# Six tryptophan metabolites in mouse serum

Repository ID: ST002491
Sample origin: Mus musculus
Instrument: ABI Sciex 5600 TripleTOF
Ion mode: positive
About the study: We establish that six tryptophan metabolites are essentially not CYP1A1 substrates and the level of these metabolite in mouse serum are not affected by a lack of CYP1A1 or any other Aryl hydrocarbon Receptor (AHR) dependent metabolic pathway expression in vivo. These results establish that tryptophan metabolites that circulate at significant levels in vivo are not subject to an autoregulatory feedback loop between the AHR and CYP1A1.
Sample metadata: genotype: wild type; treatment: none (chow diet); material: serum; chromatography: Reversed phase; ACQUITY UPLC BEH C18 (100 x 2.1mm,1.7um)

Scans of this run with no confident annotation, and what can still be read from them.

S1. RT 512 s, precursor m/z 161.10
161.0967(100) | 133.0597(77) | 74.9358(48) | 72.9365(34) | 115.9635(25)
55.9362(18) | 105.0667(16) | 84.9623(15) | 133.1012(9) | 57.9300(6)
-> Reads as inorganic or metal-containing ion. This scan alone may not settle the call. (p = 0.78)

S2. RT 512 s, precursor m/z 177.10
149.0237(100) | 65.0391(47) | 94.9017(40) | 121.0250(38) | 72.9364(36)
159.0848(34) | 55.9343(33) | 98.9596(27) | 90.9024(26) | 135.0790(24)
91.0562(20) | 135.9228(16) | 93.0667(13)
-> Reads as inorganic or metal-containing ion. This scan alone may not settle the call. (p = 0.78)

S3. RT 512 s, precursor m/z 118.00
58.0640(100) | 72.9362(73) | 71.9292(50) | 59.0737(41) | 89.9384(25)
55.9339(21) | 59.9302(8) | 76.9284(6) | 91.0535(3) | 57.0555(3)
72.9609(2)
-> Reads as inorganic or metal-containing ion. (p = 0.80)

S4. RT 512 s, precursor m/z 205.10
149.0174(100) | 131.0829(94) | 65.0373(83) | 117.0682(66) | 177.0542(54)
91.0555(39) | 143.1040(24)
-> Reads as inorganic or metal-containing ion. This scan alone may not settle the call. (p = 0.78)

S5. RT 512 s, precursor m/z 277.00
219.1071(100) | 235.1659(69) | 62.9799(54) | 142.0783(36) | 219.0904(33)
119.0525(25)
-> Reads as inorganic or metal-containing ion. This scan alone may not settle the call. (p = 0.78)

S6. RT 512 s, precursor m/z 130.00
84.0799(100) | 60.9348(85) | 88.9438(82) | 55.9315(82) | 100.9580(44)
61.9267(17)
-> Reads as inorganic or metal-containing ion. This scan alone may not settle the call. (p = 0.78)

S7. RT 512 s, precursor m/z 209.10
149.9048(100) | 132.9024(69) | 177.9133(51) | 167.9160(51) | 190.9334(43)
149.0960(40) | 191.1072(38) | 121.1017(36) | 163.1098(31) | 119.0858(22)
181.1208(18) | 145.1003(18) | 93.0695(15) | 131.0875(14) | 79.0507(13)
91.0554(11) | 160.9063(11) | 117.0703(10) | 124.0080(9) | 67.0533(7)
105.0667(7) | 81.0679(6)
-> Small ions: 149.0960 C10H13O+, 119.0858 C9H11+, 117.0703 C9H9+, 93.0695 C7H9+.

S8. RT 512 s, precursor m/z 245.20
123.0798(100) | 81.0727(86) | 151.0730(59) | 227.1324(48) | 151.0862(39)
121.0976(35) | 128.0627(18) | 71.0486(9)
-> Reads as inorganic or metal-containing ion. This scan alone may not settle the call. (p = 0.78)
